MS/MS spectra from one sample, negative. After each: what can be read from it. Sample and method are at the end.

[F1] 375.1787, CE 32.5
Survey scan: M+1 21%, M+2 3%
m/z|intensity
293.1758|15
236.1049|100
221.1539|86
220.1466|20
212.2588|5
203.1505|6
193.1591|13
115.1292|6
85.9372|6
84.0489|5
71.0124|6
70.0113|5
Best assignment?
No confident formula. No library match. It comes off at 59 s.

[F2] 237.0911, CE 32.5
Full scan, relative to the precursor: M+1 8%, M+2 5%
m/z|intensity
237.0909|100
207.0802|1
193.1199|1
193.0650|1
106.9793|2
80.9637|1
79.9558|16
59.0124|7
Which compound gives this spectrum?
[M-H]- of C8H18N2O4S, probably 4-(2-Hydroxyethyl)-1-piperazineethanesulfonic acid, O=S(=O)(O)CCN1CCN(CCO)CC1. It comes off at 62 s.

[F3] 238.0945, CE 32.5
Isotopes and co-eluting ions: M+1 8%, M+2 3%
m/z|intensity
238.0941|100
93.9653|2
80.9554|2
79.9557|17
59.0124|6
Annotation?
Ion formula C8H17N2O4S-; adduct and structure open. The selected precursor is its M+1 isotope peak. It comes off at 63 s.

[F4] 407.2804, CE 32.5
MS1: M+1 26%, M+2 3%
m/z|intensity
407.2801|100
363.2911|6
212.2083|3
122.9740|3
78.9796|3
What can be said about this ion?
Best ion formula, uncertain: C24H39O5-. This scan alone may not settle the call. It comes off at 69 s.

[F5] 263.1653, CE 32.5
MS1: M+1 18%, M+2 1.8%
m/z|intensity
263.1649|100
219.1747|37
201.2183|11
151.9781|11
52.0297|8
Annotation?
Likely formula C16H24O3 ([M-H]-, ion C16H23O3-). It comes off at 74 s.
Annotated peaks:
263.1649 precursor
219.1747 C15H23O- loss of CO2
Structure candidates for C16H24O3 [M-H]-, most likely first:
2-(3,5-ditert-butyl-4-hydroxyphenyl)acetic acid, CC(C)(C)c1cc(CC(=O)O)cc(C(C)(C)C)c1O 18%
not listed 82%

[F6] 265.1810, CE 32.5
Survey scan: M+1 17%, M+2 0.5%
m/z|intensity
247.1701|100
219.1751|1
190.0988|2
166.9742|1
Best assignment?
Likely formula C16H26O3 ([M-H]-, ion C16H25O3-). It comes off at 89 s.
Annotated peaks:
247.1701 C16H23O2- loss of H2O
Structure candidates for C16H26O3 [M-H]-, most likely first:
1-(3,5-ditert-butyl-4-hydroxyphenyl)ethane-1,2-diol, CC(C)(C)c1cc(C(O)CO)cc(C(C)(C)C)c1O 19%
not listed 81%

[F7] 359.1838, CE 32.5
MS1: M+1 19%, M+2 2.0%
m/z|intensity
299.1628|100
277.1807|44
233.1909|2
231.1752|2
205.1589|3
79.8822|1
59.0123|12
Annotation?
Best ion formula, uncertain: C19H28NaO5-. Another ion of the same compound would help confirm this. It comes off at 89 s.
Annotated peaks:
299.1628 C17H24NaO3- loss of C2H4O2
277.1807 C17H25O3- loss of C2H3NaO2

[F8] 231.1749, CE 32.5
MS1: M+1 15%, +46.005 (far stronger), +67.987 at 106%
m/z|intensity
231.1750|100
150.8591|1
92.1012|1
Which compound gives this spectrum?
Ion formula C16H23O-; adduct and structure open. May be an in-source fragment. It comes off at 90 s.

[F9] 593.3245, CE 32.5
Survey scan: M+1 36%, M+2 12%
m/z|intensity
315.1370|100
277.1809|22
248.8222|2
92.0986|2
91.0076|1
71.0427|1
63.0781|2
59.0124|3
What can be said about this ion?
No confident formula. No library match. It comes off at 91 s.

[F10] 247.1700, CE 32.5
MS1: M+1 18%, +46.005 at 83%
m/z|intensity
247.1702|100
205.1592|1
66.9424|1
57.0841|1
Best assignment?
Ion formula C16H23O2-; adduct and structure open. It comes off at 91 s.

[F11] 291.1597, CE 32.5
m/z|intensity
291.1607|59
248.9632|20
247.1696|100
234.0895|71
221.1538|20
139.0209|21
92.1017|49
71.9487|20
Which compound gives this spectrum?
Ion formula C17H23O4-; adduct and structure open. This scan alone may not settle the call. It comes off at 92 s.
Annotated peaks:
291.1607 precursor
247.1696 C16H23O2- loss of CO2
234.0895 C13H14O4-•
221.1538 C14H21O2- loss of C3H2O2

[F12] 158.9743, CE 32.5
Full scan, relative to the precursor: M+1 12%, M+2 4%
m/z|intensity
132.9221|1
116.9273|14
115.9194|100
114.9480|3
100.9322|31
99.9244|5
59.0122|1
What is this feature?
Likely inorganic or metal-containing ion. It comes off at 93 s.

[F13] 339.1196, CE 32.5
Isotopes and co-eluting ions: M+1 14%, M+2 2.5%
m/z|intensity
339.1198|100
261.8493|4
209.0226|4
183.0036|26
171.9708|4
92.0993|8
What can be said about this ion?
Best ion formula, uncertain: C15H19N2O7-. This scan alone may not settle the call. It comes off at 100 s.
Structure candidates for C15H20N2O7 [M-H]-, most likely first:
(2,4-dinitrophenyl) octyl carbonate, CCCCCCCCOC(=O)Oc1ccc([N+](=O)[O-])cc1[N+](=O)[O-] 16%
octyl 4-hydroxy-3,5-dinitrobenzoate, CCCCCCCCOC(=O)c1cc([N+](=O)[O-])c(O)c([N+](=O)[O-])c1 3%
not listed 81%

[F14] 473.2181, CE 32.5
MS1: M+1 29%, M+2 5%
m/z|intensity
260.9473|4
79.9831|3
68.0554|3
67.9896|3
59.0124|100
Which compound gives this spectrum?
Best ion formula, uncertain: C26H33O8-. It comes off at 101 s.

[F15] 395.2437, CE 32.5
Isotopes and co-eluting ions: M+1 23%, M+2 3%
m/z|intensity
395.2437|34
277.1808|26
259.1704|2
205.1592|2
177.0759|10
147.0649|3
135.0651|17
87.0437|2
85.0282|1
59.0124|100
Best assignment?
Likely formula C22H36O6 ([M-H]-, ion C22H35O6-). It comes off at 101 s.

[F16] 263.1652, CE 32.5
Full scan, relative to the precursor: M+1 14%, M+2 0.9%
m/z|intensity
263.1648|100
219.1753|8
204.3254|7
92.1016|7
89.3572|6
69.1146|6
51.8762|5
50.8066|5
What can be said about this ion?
Likely formula C16H24O3 ([M-H]-, ion C16H23O3-). It comes off at 101 s.

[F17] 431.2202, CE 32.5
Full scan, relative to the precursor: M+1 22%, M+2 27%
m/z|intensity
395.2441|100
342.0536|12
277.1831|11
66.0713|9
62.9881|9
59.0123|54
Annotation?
Tentatively CC(C)(C)c1cc(CCC(=O)OCC(CO)(CO)CO)cc(C(C)(C)C)c1O (C22H36O6, [M+Cl]-). Another ion of the same compound would help confirm this. It comes off at 102 s.
Annotated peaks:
395.2441 C22H35O6- loss of HCl

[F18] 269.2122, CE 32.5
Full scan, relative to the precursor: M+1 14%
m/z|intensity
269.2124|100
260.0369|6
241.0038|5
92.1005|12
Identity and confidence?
Best ion formula, uncertain: C16H29O3-. It comes off at 103 s.

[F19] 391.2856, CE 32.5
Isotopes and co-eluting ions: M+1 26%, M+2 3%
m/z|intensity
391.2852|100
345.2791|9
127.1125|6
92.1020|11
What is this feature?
Ion formula C24H39O4-; adduct and structure open. It comes off at 104 s.
Annotated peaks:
391.2852 precursor
345.2791 C23H37O2- loss of CH2O2
127.1125 C8H15O-

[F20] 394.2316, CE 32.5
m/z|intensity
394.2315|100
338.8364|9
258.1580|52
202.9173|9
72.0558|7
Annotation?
Best ion formula, uncertain: C22H33O6-. The selected precursor is its M+1 isotope peak. It comes off at 104 s.

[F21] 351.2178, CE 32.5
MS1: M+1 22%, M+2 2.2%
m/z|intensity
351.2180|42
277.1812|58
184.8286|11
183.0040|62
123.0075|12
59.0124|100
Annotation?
Best ion formula, uncertain: C20H31O5-. It comes off at 106 s.

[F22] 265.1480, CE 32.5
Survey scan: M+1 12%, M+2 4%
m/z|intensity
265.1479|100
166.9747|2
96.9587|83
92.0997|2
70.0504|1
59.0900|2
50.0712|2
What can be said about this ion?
Likely formula C12H26O4S ([M-H]-, ion C12H25O4S-). It comes off at 110 s.

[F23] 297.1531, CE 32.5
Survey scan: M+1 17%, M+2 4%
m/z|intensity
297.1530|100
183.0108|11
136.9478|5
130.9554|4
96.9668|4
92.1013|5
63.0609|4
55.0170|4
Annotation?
Best ion formula, uncertain: C16H25O3S-. This scan alone may not settle the call. It comes off at 110 s.

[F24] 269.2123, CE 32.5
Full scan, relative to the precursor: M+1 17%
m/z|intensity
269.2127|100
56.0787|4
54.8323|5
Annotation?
Best ion formula, uncertain: C16H29O3-. This scan alone may not settle the call. It comes off at 112 s.

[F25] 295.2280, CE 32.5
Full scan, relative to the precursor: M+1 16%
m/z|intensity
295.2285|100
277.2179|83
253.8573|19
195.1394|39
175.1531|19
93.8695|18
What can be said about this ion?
Ion formula C18H31O3-; adduct and structure open. It comes off at 115 s.

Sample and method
Species: Homo sapiens
Instrument: Thermo Q Exactive Orbitrap
Preparation in this study: 10 million reticulocytes extracted in cold MeOH:MeCN:H2O (5:3:2); UHPLC-MS on Thermo Q Exactive, positive and negative polarity, metabolomics and lipidomics; LipidSearch for lipids.
Extract: MeOH:MeCN:H2O (5:3:2)
Method: lipidomics, negative mode
Material: cultured CD34+-derived reticulocytes
Data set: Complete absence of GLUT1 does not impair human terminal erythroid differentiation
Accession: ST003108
